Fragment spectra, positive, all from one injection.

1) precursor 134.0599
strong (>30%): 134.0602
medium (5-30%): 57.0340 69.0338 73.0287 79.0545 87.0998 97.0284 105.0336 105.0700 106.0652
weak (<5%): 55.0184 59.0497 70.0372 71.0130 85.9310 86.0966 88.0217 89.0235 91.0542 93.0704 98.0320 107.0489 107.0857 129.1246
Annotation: Likely formula C8H7NO ([M+H]+, ion C8H8NO+). tR 6 s.
Peak assignments: 55.0184 C3H3O+ (C5H5N lost) | 57.0340 C3H5O+ (C5H3N lost) | 69.0338 C4H5O+ (C4H3N lost) | 79.0545 C6H7+ (C2HNO lost) | 91.0542 C7H7+ (HNCO lost) | 105.0336 C7H5O+ (CH3N lost) | 106.0652 C7H8N+ (CO lost) | 107.0489 C7H7O+ (HCN lost) | 134.0602 precursor
Chance of each structure for C8H7NO [M+H]+: 2-Oxindole, O=C1Cc2ccccc2N1 0.11 | 3-hydroxyindole, Oc1c[nH]c2ccccc12 0.11 | Mandelonitrile, N#CC(O)c1ccccc1 0.07 | 5-hydroxyindole, Oc1ccc2[nH]ccc2c1 0.03 | not listed 0.68

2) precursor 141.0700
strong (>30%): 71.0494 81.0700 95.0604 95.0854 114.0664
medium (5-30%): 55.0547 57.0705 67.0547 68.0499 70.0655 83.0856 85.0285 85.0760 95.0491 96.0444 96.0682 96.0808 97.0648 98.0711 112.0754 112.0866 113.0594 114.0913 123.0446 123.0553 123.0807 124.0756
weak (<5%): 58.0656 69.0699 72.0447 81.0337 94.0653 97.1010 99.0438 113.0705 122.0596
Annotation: Unknown. tR 6 s.

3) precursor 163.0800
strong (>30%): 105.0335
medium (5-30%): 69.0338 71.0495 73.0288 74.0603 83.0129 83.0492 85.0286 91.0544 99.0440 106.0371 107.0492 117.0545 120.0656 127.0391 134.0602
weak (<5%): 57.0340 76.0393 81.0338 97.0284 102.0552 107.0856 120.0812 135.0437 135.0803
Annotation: Fragments with one fitting formula: 73.0288 C3H5O2+, 71.0495 C4H7O+. tR 6 s.

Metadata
MS platform: Q Exactive
Method: C18 RP-UHPLC positive mode, Q Exactive
Run type: blank
Project: SEED Grants - - Urine
Repository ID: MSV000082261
